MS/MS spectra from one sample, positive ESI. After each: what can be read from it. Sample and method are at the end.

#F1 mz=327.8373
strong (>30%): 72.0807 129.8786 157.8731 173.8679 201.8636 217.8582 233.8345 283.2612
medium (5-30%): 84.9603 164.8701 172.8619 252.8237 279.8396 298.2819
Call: Likely inorganic or metal-containing ion. Estimated probability 0.65.

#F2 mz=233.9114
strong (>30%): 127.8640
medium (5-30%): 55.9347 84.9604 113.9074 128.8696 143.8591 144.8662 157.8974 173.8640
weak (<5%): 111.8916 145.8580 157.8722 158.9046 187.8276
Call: Likely inorganic or metal-containing ion. Estimated probability 0.80.

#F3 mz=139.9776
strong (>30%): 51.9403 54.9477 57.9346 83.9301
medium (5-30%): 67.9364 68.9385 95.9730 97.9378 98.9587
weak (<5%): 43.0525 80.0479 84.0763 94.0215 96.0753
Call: Likely inorganic or metal-containing ion. Estimated probability 0.80.

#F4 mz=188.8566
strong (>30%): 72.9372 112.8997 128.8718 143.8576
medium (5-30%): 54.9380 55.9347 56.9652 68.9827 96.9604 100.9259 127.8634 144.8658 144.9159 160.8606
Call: Likely inorganic or metal-containing ion. Estimated probability 0.80.

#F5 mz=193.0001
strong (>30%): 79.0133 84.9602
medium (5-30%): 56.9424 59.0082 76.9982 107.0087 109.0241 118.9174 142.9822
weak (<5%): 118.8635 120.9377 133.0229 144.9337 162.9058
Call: Likely metal adduct ion. Estimated probability 0.57.

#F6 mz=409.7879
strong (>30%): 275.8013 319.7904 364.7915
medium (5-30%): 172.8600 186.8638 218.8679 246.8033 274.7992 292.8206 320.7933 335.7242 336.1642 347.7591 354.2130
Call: Likely inorganic or metal-containing ion. Estimated probability 0.65.

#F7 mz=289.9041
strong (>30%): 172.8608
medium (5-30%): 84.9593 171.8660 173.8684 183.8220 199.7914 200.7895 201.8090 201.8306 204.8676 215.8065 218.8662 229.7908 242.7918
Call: Likely inorganic or metal-containing ion. Estimated probability 0.65.

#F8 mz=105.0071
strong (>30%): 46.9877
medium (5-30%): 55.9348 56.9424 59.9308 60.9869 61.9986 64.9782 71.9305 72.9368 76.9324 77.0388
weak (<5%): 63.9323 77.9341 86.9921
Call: Likely inorganic or metal-containing ion. Estimated probability 0.65.

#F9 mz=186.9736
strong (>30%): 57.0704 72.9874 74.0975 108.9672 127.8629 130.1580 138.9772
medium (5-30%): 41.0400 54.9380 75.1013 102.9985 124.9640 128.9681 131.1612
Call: No formula scored well. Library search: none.

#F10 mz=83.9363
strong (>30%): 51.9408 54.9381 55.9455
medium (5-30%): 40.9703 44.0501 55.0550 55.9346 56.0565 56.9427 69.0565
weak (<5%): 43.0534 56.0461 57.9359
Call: Likely inorganic or metal-containing ion. Estimated probability 0.80.

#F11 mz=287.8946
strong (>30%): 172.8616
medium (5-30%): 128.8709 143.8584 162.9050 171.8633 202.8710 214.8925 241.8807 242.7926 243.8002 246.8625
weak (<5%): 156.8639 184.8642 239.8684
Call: Likely inorganic or metal-containing ion. Estimated probability 0.65.

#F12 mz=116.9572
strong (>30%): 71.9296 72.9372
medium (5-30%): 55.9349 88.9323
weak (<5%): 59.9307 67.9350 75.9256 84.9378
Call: Likely inorganic or metal-containing ion. Estimated probability 0.65.

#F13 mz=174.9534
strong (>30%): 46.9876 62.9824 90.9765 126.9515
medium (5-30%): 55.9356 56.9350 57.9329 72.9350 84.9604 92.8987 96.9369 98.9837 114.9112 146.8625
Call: Likely inorganic or metal-containing ion. Estimated probability 0.65.

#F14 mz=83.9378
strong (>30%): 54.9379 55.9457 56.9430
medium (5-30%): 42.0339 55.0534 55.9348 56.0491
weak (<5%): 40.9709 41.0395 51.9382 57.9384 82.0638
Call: Likely inorganic or metal-containing ion. Estimated probability 0.65.

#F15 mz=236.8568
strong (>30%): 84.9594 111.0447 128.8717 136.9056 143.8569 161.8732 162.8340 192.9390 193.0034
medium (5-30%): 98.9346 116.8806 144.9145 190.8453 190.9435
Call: Best ion formula, uncertain: C4Cl2KO3S+. Much of the strong signal is not assigned to this ion.

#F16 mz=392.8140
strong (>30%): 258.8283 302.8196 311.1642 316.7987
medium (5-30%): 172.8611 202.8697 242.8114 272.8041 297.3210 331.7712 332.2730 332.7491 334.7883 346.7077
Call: Likely inorganic or metal-containing ion. Estimated probability 0.65.

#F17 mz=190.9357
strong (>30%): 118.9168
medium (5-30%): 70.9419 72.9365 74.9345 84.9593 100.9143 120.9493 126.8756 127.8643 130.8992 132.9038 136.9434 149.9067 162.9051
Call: Likely inorganic or metal-containing ion. Estimated probability 0.65.

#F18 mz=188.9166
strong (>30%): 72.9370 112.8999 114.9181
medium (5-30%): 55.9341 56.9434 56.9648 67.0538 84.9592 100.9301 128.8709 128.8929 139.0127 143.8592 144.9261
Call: Likely inorganic or metal-containing ion. Estimated probability 0.80.

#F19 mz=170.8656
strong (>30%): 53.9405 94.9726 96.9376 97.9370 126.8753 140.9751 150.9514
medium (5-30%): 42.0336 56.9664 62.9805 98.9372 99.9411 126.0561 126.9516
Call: Likely inorganic or metal-containing ion. Estimated probability 0.65.

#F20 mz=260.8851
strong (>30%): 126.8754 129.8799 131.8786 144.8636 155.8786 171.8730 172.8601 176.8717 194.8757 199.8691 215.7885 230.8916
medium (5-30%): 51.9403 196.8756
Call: Likely inorganic or metal-containing ion. Estimated probability 0.65.

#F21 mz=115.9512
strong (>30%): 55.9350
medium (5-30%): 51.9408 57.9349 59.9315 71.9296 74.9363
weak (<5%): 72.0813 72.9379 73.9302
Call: Likely inorganic or metal-containing ion. Estimated probability 0.65.

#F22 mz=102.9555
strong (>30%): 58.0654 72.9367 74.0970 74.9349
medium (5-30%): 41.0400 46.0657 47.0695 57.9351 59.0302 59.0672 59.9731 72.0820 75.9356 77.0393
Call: Losses from the precursor: CH3NO to 57.9351. No formula scored well. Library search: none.

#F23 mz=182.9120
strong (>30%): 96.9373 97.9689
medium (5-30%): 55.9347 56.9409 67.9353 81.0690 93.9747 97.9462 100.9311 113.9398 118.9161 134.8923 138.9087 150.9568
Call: Likely inorganic or metal-containing ion. Estimated probability 0.65.

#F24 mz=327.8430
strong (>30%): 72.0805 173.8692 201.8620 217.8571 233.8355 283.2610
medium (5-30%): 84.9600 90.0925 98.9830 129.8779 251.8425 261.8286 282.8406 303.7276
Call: Likely inorganic or metal-containing ion. Estimated probability 0.65.

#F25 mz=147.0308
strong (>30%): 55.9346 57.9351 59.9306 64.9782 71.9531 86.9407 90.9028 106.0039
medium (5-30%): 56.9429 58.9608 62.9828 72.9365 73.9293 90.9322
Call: Likely inorganic or metal-containing ion. Estimated probability 0.80.

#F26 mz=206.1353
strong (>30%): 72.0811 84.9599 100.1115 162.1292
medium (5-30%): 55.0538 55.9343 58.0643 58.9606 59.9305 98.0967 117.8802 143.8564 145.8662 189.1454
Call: No formula scored well. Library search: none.

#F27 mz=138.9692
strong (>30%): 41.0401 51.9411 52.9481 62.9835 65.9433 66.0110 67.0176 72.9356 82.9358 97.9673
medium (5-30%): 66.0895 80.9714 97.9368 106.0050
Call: Likely inorganic or metal-containing ion. Estimated probability 0.65.

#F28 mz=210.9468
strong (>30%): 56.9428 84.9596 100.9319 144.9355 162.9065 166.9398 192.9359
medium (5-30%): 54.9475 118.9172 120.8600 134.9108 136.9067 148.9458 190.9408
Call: Likely inorganic or metal-containing ion. Estimated probability 0.80.

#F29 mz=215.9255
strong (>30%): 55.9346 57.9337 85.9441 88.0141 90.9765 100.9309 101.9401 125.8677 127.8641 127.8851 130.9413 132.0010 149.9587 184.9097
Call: Likely inorganic or metal-containing ion. Estimated probability 0.65.

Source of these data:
Organism or sample type: Homo sapiens
Acquired on: 6545 Q-TOF LC/MS
Study: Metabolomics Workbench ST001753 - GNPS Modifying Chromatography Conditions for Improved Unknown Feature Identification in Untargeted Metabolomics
